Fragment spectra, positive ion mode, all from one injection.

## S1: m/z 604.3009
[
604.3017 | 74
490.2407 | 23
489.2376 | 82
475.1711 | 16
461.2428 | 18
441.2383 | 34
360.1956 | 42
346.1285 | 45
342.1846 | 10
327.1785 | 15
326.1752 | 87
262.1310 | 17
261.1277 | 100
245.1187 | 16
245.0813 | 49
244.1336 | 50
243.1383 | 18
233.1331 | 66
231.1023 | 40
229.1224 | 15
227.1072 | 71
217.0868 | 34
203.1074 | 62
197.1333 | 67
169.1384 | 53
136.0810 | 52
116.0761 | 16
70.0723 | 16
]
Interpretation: Tentatively beta-casochemotide-1, CC(C)C(NC(=O)C1CCCN1C(=O)C(N)Cc1ccc(O)cc1)C(=O)NC(CCC(=O)O)C(=O)N1CCCC1C(=O)O or a related isomer (C29H41N5O9, [M+H]+). Class: Polypeptides. This scan alone may not settle the call. Estimated probability 0.69. RT = 2.8 min.
Structure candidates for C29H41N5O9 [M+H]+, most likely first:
69% beta-casochemotide-1, CC(C)C(NC(=O)C1CCCN1C(=O)C(N)Cc1ccc(O)cc1)C(=O)NC(CCC(=O)O)C(=O)N1CCCC1C(=O)O
31% something else
Assigned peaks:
604.3017 C29H42N5O9+ (precursor)
489.2376 C24H33N4O7+ (loss of C5H9NO2)
475.1711 C23H27N2O9+ (loss of C6H15N3)
326.1752 C20H24NO3+
261.1277 C19H17O+
245.1187 C15H17O3+
244.1336 C15H18NO2+
243.1383 C16H19O2+
233.1331 C18H17+
231.1023 C14H15O3+
229.1224 C15H17O2+
227.1072 C15H15O2+
217.0868 C13H13O3+
203.1074 C13H15O2+
197.1333 C15H17+

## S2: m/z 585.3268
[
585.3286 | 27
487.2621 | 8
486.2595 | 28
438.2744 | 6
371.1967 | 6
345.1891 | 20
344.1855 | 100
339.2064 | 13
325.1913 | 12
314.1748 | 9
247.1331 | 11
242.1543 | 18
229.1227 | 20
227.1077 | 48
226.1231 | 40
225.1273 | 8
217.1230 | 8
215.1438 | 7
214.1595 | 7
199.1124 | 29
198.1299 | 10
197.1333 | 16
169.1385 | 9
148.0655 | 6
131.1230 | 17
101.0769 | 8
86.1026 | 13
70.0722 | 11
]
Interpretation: C26H45N6O9+; most likely C26H44N6O9 as [M+H]+. No structure assigned. Estimated probability 0.70. RT = 2.8 min.
Assigned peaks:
585.3286 C26H45N6O9+ (precursor)
371.1967 C16H27N4O6+
339.2064 C16H27N4O4+
242.1543 C16H20NO+
229.1227 C15H17O2+
226.1231 C15H16NO+
225.1273 C16H17O+
217.1230 C14H17O2+
215.1438 C15H19O+
214.1595 C15H20N+
199.1124 C14H15O+
198.1299 C14H16N+
197.1333 C15H17+

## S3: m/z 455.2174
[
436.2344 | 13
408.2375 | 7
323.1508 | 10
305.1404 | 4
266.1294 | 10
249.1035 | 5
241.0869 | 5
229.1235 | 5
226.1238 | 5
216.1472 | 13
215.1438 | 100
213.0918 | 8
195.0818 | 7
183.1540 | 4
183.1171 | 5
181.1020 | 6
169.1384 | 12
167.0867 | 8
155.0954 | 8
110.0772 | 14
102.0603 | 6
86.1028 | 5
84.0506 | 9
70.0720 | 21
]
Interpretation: Ion formula probably C20H31N4O8+. This spectrum alone may not be enough to confirm it. Estimated probability 0.60. RT = 2.9 min.
Assigned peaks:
249.1035 C16H13N2O+
241.0869 C15H13O3+
229.1235 C15H17O2+
226.1238 C15H16NO+
215.1438 C15H19O+
213.0918 C14H13O2+
195.0818 C14H11O+
183.1171 C14H15+
181.1020 C14H13+
167.0867 C13H11+

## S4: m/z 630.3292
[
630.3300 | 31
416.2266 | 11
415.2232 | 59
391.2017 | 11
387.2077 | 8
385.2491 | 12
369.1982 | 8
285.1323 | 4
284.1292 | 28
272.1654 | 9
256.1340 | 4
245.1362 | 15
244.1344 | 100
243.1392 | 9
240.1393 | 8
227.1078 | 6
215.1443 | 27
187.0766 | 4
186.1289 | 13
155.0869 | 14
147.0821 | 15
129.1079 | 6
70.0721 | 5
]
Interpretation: C30H44N7O8+; most likely C30H43N7O8 as [M+H]+. No structure assigned. This scan alone may not settle the call. Estimated probability 0.86. RT = 2.9 min.
Structure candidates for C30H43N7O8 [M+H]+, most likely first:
18% NCCCCC(NC(=O)C1CCC(=O)N1)C(=O)NC(Cc1ccccc1)C(=O)N1CCCC1C(=O)NC(CCC(N)=O)C(=O)O (in silico)
82% something else
Assigned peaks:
630.3300 C30H44N7O8+ (precursor)
387.2077 C25H27N2O2+
369.1982 C13H29N4O8+
215.1443 C15H19O+
187.0766 C12H11O2+
186.1289 C13H16N+
155.0869 C12H11+
147.0821 C10H11O+

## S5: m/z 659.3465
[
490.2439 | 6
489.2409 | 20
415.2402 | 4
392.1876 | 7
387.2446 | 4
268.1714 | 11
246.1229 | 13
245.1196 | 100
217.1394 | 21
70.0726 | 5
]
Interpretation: [M+H]+ of C32H46N6O9; probably CC(NC(=O)C(N)C(C)C)C(=O)N1CCCC1C(=O)NC(Cc1ccccc1)C(=O)N1CCCC1C(=O)NC(CCC(=O)O)C(=O)O or a near isomer. Class: Carboxylic acids and derivatives. Estimated probability 0.80. RT = 3.1 min.
Structure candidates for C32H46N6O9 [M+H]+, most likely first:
80% CC(NC(=O)C(N)C(C)C)C(=O)N1CCCC1C(=O)NC(Cc1ccccc1)C(=O)N1CCCC1C(=O)NC(CCC(=O)O)C(=O)O
20% something else
Assigned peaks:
489.2409 C29H33N2O5+ (loss of C3H14N4O4)
392.1876 C24H26NO4+
268.1714 C18H22NO+
217.1394 C7H17N6O2+

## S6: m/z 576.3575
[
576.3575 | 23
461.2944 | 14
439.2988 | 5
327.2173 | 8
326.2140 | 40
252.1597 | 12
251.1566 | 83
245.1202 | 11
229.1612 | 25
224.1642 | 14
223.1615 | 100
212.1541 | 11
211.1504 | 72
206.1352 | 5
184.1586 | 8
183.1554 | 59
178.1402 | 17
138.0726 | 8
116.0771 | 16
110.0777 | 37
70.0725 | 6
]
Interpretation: C28H46N7O6+; most likely C28H45N7O6 as [M+H]+. No structure assigned. This scan alone may not settle the call. Estimated probability 0.79. RT = 3.2 min.
Structure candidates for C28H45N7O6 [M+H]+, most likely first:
28% CC(C)CC(NC(=O)C1CCCN1C(=O)C(CC(C)C)NC(=O)C(N)Cc1cnc[nH]1)C(=O)N1CCCC1C(=O)O
3% CCC(C)C(NC(=O)C1CCCN1C(=O)C(NC(=O)C(N)Cc1cnc[nH]1)C(C)CC)C(=O)N1CCCC1C(=O)O (in silico)
69% something else
Assigned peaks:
576.3575 C28H46N7O6+ (precursor)
251.1566 C17H19N2+
229.1612 C16H21O+

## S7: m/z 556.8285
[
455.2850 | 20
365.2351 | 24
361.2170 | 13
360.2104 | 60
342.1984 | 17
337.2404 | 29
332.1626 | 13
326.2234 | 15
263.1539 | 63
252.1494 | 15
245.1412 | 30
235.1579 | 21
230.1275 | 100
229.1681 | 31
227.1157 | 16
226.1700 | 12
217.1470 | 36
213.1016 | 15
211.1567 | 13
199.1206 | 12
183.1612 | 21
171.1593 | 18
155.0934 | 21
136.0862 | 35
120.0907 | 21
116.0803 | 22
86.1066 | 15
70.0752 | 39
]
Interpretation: No formula scored well. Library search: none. RT = 3.6 min

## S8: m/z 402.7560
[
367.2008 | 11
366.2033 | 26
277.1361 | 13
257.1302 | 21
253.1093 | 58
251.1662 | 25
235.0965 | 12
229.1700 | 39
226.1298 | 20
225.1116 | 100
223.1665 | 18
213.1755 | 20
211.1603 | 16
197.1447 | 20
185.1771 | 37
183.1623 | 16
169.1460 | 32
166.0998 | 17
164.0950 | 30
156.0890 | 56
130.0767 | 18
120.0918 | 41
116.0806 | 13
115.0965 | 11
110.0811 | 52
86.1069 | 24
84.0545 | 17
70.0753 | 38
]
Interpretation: No formula scored well. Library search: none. RT = 3.7 min

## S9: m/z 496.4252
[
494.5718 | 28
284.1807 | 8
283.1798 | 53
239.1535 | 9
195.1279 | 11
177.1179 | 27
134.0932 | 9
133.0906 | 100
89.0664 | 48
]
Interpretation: Ion formula probably C26H58NO7+. This scan alone may not settle the call. Much of the strong signal is not assigned to this ion. RT = 7.0 min

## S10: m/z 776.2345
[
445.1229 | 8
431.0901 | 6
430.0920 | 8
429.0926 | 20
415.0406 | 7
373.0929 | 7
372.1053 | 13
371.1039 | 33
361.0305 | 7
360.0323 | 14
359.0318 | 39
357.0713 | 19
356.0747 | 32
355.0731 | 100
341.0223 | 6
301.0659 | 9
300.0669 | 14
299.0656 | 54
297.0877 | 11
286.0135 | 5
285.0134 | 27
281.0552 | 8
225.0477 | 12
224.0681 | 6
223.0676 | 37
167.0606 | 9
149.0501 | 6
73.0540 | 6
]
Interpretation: Reads as siloxane background ion. Estimated probability 0.95. RT = 7.9 min

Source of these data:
Source: Staphylococcus aureus
MS platform: maXis
Preparation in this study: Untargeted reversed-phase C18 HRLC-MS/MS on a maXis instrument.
Medium: RPMI
Method: RP-C18 untargeted LC-MS/MS, maXis
Study: UCSD U01 iARM Set01 COM01 RPMI Metabolomics Untargeted RP-C18
Keywords: UCSD U01
Repository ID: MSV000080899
